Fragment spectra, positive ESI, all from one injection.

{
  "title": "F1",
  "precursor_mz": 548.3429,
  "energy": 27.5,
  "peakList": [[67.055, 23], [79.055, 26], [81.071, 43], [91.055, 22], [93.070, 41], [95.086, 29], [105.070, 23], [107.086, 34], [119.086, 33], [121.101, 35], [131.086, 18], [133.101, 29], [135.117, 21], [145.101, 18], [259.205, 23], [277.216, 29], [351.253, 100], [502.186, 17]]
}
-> Tentatively the lipid MGMG 18:3;O (C27H46O10, [M+NH4]+). Estimated probability 0.55.
Peak assignments: 67.055 C5H7+ | 79.055 C6H7+ | 81.071 C6H9+ | 91.055 C7H7+ | 93.070 C7H9+ | 95.086 C7H11+ | 105.070 C8H9+ | 107.086 C8H11+ | 119.086 C9H11+ | 121.101 C9H13+ | 131.086 C10H11+ | 133.101 C10H13+ | 135.117 C10H15+ | 145.101 C11H13+ | 277.216 C18H29O2+ | 351.253 C21H35O4+

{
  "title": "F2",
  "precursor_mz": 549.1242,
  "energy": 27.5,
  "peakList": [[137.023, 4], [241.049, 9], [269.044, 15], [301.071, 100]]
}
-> Tentatively COc1ccc(-c2coc3cc(OC4OC(COC(=O)CC(=O)O)C(O)C(O)C4O)cc(O)c3c2=O)cc1O or a related isomer (C25H24O14, [M+H]+). Class: Isoflavonoids. Estimated probability 0.52.
Peak assignments: 241.049 C14H9O4+ | 269.044 C15H9O5+ | 301.071 C16H13O6+

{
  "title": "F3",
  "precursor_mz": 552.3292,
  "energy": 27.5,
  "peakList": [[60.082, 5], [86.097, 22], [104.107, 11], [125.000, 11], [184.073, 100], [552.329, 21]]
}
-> Tentatively the lipid LPC 18:2;O2 (C26H50NO9P, [M+H]+). Estimated probability 0.90.
Peak assignments: 60.082 C3H10N+ | 86.097 C5H12N+ | 104.107 C5H14NO+ | 125.000 C2H6O4P+ | 184.073 C5H15NO4P+ | 552.329 C26H51NO9P+ (precursor)

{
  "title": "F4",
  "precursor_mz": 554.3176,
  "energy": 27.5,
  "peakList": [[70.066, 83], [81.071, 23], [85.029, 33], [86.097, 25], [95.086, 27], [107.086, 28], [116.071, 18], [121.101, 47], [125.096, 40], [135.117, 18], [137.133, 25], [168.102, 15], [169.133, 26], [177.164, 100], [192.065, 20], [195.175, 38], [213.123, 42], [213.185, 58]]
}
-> Tentative composition C25H48NO12+. Estimated probability 0.60.
Peak assignments: 81.071 C6H9+ | 85.029 C4H5O2+ | 95.086 C7H11+ | 107.086 C8H11+ | 121.101 C9H13+ | 125.096 C8H13O+ | 135.117 C10H15+ | 137.133 C10H17+ | 168.102 C9H14NO2+ | 177.164 C13H21+ | 192.065 C10H10NO3+ | 195.175 C13H23O+ | 213.185 C13H25O2+

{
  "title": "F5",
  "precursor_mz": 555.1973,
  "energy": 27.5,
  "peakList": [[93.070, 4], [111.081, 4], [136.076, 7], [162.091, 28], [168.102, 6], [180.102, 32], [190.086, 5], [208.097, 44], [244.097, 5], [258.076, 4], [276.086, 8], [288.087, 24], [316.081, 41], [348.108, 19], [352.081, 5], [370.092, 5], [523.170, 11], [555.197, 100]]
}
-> Candidate ion formulas, none certain: C28H31N2O10+, score 0.70. If right, neutral C28H30N2O10, [M+H]+. Under C28H31N2O10+: main product ions: 370.092 C19H16NO7+, 352.081 C19H14NO6+, 348.108 C17H18NO7+, 316.081 C16H14NO6+, 288.087 C15H14NO5+, 276.086 C14H14NO5+, 258.076 C14H12NO4+, 244.097 C14H14NO3+, 208.097 C11H14NO3+, 190.086 C11H12NO2+, 180.102 C10H14NO2+, 168.102 C9H14NO2+, 162.091 C10H12NO+, 136.076 C8H10NO+, 111.081 C7H11O+, 93.070 C7H9+.

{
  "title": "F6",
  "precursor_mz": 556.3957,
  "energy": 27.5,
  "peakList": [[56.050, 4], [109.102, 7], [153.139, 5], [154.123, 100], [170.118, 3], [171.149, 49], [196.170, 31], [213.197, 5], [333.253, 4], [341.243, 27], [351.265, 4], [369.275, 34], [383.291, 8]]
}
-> Likely formula C29H53N3O7 ([M+H]+, ion C29H54N3O7+). Estimated probability 0.81.
Peak assignments: 109.102 C8H13+ | 153.139 C9H17N2+ | 154.123 C9H16NO+ | 171.149 C9H19N2O+ | 196.170 C12H22NO+ | 213.197 C12H25N2O+ | 341.243 C18H33N2O4+ | 351.265 C20H35N2O3+ | 369.275 C20H37N2O4+ | 383.291 C21H39N2O4+

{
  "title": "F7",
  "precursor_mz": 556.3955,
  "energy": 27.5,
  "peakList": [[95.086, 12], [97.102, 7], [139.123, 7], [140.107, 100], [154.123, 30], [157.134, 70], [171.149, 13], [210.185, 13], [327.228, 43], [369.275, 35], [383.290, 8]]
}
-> Low-mass fragments fit 171.149 C9H19N2O+, 157.134 C8H17N2O+, 154.123 C9H16NO+, 140.107 C8H14NO+, 139.123 C8H15N2+, 95.086 C7H11+. Candidate ion formulas, none certain: C29H54N3O7+, score 0.40.

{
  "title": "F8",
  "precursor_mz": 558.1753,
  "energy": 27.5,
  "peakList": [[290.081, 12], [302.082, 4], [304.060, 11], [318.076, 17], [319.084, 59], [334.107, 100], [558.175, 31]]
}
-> Candidate ion formulas, none certain: C31H28NO9+, score 0.67. If right, neutral C31H27NO9, [M+H]+. Under C31H28NO9+: peaks explained: 334.107 C20H16NO4+, 318.076 C19H12NO4+, 304.060 C18H10NO4+, 302.082 C19H12NO3+, 290.081 C18H12NO3+.

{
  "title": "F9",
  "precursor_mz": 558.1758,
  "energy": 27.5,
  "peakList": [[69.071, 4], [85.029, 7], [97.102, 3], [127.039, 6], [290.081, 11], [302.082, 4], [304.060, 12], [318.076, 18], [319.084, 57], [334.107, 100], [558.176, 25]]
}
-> Candidate ion formulas, none certain: C31H28NO9+, score 0.76. If right, neutral C31H27NO9, [M+H]+. Under C31H28NO9+: fragments: 334.107 C20H16NO4+, 318.076 C19H12NO4+, 304.060 C18H10NO4+, 290.081 C18H12NO3+, 127.039 C6H7O3+, 85.029 C4H5O2+.

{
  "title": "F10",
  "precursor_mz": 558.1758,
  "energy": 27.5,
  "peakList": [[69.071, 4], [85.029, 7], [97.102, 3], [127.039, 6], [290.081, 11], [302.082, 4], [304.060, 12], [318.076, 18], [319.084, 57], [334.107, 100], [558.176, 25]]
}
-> Candidate ion formulas, none certain: C31H28NO9+, score 0.76. If right, neutral C31H27NO9, [M+H]+. Under C31H28NO9+: fragment formulas: 334.107 C20H16NO4+, 318.076 C19H12NO4+, 304.060 C18H10NO4+, 290.081 C18H12NO3+, 127.039 C6H7O3+, 85.029 C4H5O2+.

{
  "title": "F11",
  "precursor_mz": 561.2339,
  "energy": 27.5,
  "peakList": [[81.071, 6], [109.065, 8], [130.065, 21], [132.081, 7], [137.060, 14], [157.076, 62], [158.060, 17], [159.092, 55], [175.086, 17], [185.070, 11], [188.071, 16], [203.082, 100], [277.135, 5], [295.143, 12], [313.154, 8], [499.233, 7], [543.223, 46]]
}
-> Likely formula C30H32N4O7 ([M+H]+, ion C30H33N4O7+). Estimated probability 0.77.
Peak assignments: 81.071 C6H9+ | 109.065 C7H9O+ | 130.065 C9H8N+ | 132.081 C9H10N+ | 137.060 C8H9O2+ | 157.076 C10H9N2+ | 158.060 C10H8NO+ | 159.092 C10H11N2+ | 175.086 C10H11N2O+ | 188.071 C11H10NO2+ | 203.082 C11H11N2O2+ | 295.143 C15H21NO5+• | 313.154 C18H21N2O3+ | 543.223 C30H31N4O6+

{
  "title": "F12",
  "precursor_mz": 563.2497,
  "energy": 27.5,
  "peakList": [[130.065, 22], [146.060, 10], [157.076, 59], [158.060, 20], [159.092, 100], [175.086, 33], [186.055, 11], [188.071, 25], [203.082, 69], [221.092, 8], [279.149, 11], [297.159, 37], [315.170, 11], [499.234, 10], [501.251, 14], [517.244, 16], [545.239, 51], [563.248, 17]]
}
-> Likely formula C30H34N4O7 ([M+H]+, ion C30H35N4O7+). Estimated probability 0.85.
Peak assignments: 130.065 C9H8N+ | 146.060 C9H8NO+ | 157.076 C10H9N2+ | 158.060 C10H8NO+ | 159.092 C10H11N2+ | 175.086 C10H11N2O+ | 186.055 C11H8NO2+ | 188.071 C11H10NO2+ | 203.082 C11H11N2O2+ | 221.092 C11H13N2O3+ | 297.159 C18H21N2O2+ | 315.170 C18H23N2O3+ | 499.234 C29H31N4O4+ | 501.251 C29H33N4O4+ | 517.244 C29H33N4O5+ | 545.239 C30H33N4O6+ | 563.248 C30H35N4O7+ (precursor)

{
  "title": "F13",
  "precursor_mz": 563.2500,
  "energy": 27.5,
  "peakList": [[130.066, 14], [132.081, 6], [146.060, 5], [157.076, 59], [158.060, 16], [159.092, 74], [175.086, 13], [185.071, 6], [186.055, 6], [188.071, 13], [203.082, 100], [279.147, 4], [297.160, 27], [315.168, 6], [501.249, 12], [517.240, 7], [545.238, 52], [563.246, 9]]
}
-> Likely formula C30H34N4O7 ([M+H]+, ion C30H35N4O7+). Estimated probability 0.85.
Peak assignments: 130.066 C9H8N+ | 132.081 C9H10N+ | 146.060 C9H8NO+ | 157.076 C10H9N2+ | 158.060 C10H8NO+ | 159.092 C10H11N2+ | 185.071 C11H9N2O+ | 186.055 C11H8NO2+ | 188.071 C11H10NO2+ | 203.082 C11H11N2O2+ | 297.160 C18H21N2O2+ | 501.249 C29H33N4O4+ | 545.238 C30H33N4O6+ | 563.246 C30H35N4O7+ (precursor)

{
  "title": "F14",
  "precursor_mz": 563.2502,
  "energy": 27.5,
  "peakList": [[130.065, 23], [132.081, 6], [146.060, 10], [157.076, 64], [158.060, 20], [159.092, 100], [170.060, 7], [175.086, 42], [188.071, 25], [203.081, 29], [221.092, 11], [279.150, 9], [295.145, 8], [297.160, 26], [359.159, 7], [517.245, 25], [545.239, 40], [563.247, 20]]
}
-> Likely formula C30H34N4O7 ([M+H]+, ion C30H35N4O7+). Estimated probability 0.84.
Peak assignments: 130.065 C9H8N+ | 132.081 C9H10N+ | 146.060 C9H8NO+ | 157.076 C10H9N2+ | 158.060 C10H8NO+ | 159.092 C10H11N2+ | 170.060 C11H8NO+ | 175.086 C10H11N2O+ | 188.071 C11H10NO2+ | 203.081 C11H11N2O2+ | 221.092 C11H13N2O3+ | 279.150 C18H19N2O+ | 295.145 C18H19N2O2+ | 297.160 C18H21N2O2+ | 517.245 C29H33N4O5+ | 545.239 C30H33N4O6+ | 563.247 C30H35N4O7+ (precursor)

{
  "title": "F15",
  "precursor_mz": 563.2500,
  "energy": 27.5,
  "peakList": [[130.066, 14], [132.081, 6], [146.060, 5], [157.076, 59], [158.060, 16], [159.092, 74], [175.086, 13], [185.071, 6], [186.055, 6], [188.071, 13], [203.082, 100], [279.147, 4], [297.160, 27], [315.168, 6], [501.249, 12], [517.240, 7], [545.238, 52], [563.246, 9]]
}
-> Likely formula C30H34N4O7 ([M+H]+, ion C30H35N4O7+). Estimated probability 0.85.
Peak assignments: 130.066 C9H8N+ | 132.081 C9H10N+ | 146.060 C9H8NO+ | 157.076 C10H9N2+ | 158.060 C10H8NO+ | 159.092 C10H11N2+ | 185.071 C11H9N2O+ | 186.055 C11H8NO2+ | 188.071 C11H10NO2+ | 203.082 C11H11N2O2+ | 297.160 C18H21N2O2+ | 501.249 C29H33N4O4+ | 545.238 C30H33N4O6+ | 563.246 C30H35N4O7+ (precursor)

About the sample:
Source given for the study: Astragalus membranaceus
Acquired on: Q Exactive
Title: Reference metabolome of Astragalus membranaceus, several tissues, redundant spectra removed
